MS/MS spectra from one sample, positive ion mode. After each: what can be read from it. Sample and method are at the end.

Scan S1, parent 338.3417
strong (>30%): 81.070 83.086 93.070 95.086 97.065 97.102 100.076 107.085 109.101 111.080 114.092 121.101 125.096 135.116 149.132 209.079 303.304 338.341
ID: Ion C22H44NO+, likely [M+H]+ of C22H43NO; structure open. Class: Fatty Acyls. RT = 9.6 min.
Peak formulas, by exact mass: m/z 338.341 C22H44NO+ (precursor); m/z 303.304 C22H39+ (H2O + NH3 lost); m/z 149.132 C11H17+; m/z 135.116 C10H15+; m/z 125.096 C8H13O+; m/z 121.101 C9H13+; m/z 114.092 C6H12NO+; m/z 111.080 C7H11O+; m/z 109.101 C8H13+; m/z 107.085 C8H11+; m/z 100.076 C5H10NO+; m/z 97.102 C7H13+; m/z 97.065 C6H9O+; m/z 95.086 C7H11+; m/z 93.070 C7H9+; m/z 83.086 C6H11+; m/z 81.070 C6H9+

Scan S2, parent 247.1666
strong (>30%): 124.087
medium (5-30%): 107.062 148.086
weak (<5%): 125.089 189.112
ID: Ion formula probably C12H19N6+. RT = 9.8 min.
Peak formulas, by exact mass: m/z 148.086 C8H10N3+ (C4H9N3 lost); m/z 124.087 C6H10N3+

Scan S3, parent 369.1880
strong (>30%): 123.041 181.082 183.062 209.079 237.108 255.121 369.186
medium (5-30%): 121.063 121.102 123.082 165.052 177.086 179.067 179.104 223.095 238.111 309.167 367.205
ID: Ion formula probably C17H30NaO7+. Another ion of the same compound would help confirm this. RT = 9.8 min.
Peak formulas, by exact mass: m/z 369.186 C17H30NaO7+ (precursor); m/z 309.167 C15H26NaO5+ (C2H4O2 lost); m/z 123.082 C8H11O+; m/z 121.102 C9H13+

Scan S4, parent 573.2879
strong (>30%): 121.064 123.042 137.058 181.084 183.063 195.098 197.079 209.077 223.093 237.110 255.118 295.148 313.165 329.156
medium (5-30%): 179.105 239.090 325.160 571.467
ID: Ranked ion formulas (unconfirmed): C26H46NaO12+ (score 0.12, explains 96%). RT = 9.8 min

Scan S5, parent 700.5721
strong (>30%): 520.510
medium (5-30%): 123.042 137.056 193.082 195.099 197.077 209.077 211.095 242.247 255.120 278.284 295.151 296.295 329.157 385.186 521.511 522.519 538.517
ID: A weak lead: HexCer 34:1;O2, C40H77NO8, [M+H]+. RT = 9.8 min.
Peak formulas, by exact mass: m/z 538.517 C34H68NO3+; m/z 520.510 C34H66NO2+; m/z 329.157 C16H25O7+; m/z 296.295 C19H38NO+; m/z 278.284 C19H36N+; m/z 242.247 C15H32NO+

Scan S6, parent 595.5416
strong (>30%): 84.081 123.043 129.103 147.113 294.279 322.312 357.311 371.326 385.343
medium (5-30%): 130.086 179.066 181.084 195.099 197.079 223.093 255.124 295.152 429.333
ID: [M+H]+ of C36H70N2O4; a weak lead is 6-(hexadecanoylamino)-2-(tetradecanoylamino)hexanoic acid, CCCCCCCCCCCCCCCC(=O)NCCCCC(NC(=O)CCCCCCCCCCCCC)C(=O)O or something close to it. RT = 9.9 min.
Peak formulas, by exact mass: m/z 385.343 C22H45N2O3+; m/z 371.326 C21H43N2O3+; m/z 357.311 C20H41N2O3+; m/z 322.312 C21H40NO+; m/z 294.279 C19H36NO+; m/z 147.113 C6H15N2O2+; m/z 130.086 C6H12NO2+; m/z 129.103 C6H13N2O+; m/z 84.081 C5H10N+
Ranked candidates for C36H70N2O4 [M+H]+: 6-(hexadecanoylamino)-2-(tetradecanoylamino)hexanoic acid, CCCCCCCCCCCCCCCC(=O)NCCCCC(NC(=O)CCCCCCCCCCCCC)C(=O)O 23%; 2-(hexadecanoylamino)-6-(tetradecanoylamino)hexanoic acid, CCCCCCCCCCCCCCCC(=O)NC(CCCCNC(=O)CCCCCCCCCCCCC)C(=O)O 20%; other 57%

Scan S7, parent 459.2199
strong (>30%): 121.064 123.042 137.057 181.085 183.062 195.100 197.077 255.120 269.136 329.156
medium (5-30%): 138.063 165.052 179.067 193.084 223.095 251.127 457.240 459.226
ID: Ion formula probably C20H36NaO10+. Another ion of the same compound would help confirm this. RT = 10.0 min.
Peak formulas, by exact mass: m/z 459.226 C20H36NaO10+ (precursor); m/z 329.156 C14H26NaO7+; m/z 269.136 C12H22NaO5+

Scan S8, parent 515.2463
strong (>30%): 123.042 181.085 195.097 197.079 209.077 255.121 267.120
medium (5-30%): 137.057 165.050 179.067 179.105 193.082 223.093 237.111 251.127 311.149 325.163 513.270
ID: Ion formula probably C23H40NaO11+. A better scan would help confirm this. RT = 10.0 min

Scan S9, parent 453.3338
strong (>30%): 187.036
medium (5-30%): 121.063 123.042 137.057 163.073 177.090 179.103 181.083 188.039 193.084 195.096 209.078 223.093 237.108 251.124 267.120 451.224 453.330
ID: Ion formula probably C28H46NaO3+. RT = 10.0 min.
Peak formulas, by exact mass: m/z 453.330 C28H46NaO3+ (precursor); m/z 187.036 C9H8NaO3+
Ranked candidates for C28H46O3 [M+Na]+: Cc1cc(O)c(C=O)c2c1OC(C)(CCCC(C)CCCC(C)CCCC(C)C)CC2 11%; CC(=CCC1=C(O)C(C)=C(C)C(=O)C1=O)CCCC(C)CCCC(C)CCCC(C)C 6%; Cc1c(O)cc2c(c1C)OC(C)(CCCC(C)CCCC(C)CCCC(C)C)CC2=O 5%; CC(=O)c1c(O)ccc2c1OC(C)(CCCC(C)CCCC(C)CCCC(C)C)CC2 5%; Cc1c(O)cc2c(c1C=O)OC(C)(CCCC(C)CCCC(C)CCCC(C)C)CC2 5%; other 68%

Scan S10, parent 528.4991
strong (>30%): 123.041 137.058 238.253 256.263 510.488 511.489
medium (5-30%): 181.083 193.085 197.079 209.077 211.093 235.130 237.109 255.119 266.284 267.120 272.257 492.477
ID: Probably Cer 32:0;O3, C32H65NO4, as [M+H]+. RT = 10.0 min

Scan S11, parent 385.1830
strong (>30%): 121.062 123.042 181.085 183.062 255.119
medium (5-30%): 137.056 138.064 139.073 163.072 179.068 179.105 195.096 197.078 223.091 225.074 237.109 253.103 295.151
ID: Ion formula probably C17H30NaO8+. RT = 10.1 min.
Peak formulas, by exact mass: m/z 253.103 C11H18NaO5+; m/z 225.074 C9H14NaO5+; m/z 139.073 C6H12NaO2+

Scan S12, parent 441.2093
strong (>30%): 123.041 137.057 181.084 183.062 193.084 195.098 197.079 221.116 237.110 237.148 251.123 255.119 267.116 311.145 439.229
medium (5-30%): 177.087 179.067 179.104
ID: Ion C20H34NaO9+, likely [M+Na]+ of C20H34O9; structure open. A better scan would help confirm this. RT = 10.1 min.
Peak formulas, by exact mass: m/z 311.145 C14H24NaO6+

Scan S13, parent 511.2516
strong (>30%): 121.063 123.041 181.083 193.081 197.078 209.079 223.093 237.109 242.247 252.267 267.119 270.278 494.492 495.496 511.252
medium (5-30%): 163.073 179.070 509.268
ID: Ion formula probably C22H35N6O8+. This spectrum alone may not be enough to confirm it. RT = 10.1 min.
Ranked candidates for C22H34N6O8 [M+H]+: CC(NC(=O)C1CCCN1C(=O)CNC(=O)C1CC(O)CN1C(=O)C1CCCN1C(=O)CN)C(=O)O 39%; other 61%

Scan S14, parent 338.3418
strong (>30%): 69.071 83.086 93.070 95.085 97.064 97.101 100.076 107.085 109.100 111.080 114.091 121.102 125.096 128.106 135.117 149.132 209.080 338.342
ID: Ion C22H44NO+, likely [M+H]+ of C22H43NO; structure open. Class: Fatty Acyls. RT = 10.2 min.
Peak formulas, by exact mass: m/z 338.342 C22H44NO+ (precursor); m/z 149.132 C11H17+; m/z 135.117 C10H15+; m/z 128.106 C7H14NO+; m/z 125.096 C8H13O+; m/z 121.102 C9H13+; m/z 114.091 C6H12NO+; m/z 111.080 C7H11O+; m/z 109.100 C8H13+; m/z 107.085 C8H11+; m/z 100.076 C5H10NO+; m/z 97.101 C7H13+; m/z 97.064 C6H9O+; m/z 95.085 C7H11+; m/z 93.070 C7H9+; m/z 83.086 C6H11+; m/z 69.071 C5H9+

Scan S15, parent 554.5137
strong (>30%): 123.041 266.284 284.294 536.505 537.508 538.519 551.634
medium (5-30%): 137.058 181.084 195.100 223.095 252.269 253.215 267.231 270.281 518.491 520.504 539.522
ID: Ion formula C34H68NO4+; adduct and structure open. RT = 10.2 min

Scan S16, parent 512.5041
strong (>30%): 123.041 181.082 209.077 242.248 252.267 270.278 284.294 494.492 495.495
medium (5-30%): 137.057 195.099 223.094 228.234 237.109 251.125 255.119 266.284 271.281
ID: Probably Cer 32:0;O2, C32H65NO3, as [M+H]+. RT = 10.2 min

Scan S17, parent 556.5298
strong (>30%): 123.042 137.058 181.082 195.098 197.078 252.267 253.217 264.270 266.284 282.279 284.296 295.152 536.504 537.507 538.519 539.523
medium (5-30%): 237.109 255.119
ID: A weak lead: Cer 34:0;O3, C34H69NO4, [M+H]+. RT = 10.2 min

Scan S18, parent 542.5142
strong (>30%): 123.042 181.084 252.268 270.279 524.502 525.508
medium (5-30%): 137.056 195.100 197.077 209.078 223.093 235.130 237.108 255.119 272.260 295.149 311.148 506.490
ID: Ion C33H68NO4+, likely [M+H]+ of C33H67NO4; structure open. RT = 10.2 min

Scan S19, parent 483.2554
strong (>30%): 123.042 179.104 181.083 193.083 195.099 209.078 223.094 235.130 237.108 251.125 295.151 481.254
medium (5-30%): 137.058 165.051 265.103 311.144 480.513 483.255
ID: Ion formula probably C23H40NaO9+. A better scan would help confirm this. RT = 10.3 min.
Peak formulas, by exact mass: m/z 483.255 C23H40NaO9+ (precursor); m/z 311.144 C14H24NaO6+

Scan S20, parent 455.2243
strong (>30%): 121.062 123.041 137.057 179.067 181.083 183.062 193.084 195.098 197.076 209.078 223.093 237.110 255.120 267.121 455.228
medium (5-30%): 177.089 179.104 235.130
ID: Ion C21H36NaO9+, likely [M+Na]+ of C21H36O9; structure open. A better scan would help confirm this. RT = 10.4 min

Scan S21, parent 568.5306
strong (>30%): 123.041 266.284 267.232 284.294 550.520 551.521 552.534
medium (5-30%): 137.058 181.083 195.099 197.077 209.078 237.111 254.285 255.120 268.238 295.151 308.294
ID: A weak lead: Cer 35:1;O3, C35H69NO4, [M+H]+. RT = 10.4 min

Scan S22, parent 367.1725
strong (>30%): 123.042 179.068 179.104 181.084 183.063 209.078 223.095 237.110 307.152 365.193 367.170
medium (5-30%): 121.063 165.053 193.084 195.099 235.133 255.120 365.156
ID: Ion C17H28NaO7+, likely [M+Na]+ of C17H28O7; structure open. A better scan would help confirm this. RT = 10.5 min.
Peak formulas, by exact mass: m/z 367.170 C17H28NaO7+ (precursor); m/z 307.152 C15H24NaO5+ (C2H4O2 lost)

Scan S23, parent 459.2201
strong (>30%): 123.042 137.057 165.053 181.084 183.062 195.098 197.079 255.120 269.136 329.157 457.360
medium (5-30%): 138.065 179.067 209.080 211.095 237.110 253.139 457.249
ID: Reads as magnesium adduct ion (MgC16H38N3O8Cl+). RT = 10.5 min

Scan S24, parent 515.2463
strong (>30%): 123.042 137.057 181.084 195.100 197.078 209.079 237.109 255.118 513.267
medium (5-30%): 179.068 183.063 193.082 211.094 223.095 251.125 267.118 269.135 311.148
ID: Ion formula probably C23H40NaO11+. A better scan would help confirm this. RT = 10.5 min

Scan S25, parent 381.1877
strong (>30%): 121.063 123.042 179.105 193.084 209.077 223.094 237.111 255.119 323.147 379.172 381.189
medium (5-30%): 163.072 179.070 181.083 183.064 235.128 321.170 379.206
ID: Ion C18H30NaO7+, likely [M+Na]+ of C18H30O7; structure open. A better scan would help confirm this. RT = 10.5 min

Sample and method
Species: Ceratotherium simum simum
MS platform: maXis
Preparation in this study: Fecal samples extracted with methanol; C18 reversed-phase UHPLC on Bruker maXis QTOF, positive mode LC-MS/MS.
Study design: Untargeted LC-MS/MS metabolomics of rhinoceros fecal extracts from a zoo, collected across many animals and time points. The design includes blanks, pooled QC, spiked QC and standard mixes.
Material: feces
Extract: methanol
Method: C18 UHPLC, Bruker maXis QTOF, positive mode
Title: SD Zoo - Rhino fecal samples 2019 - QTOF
Tags: rhino, transition, fecal metabolome
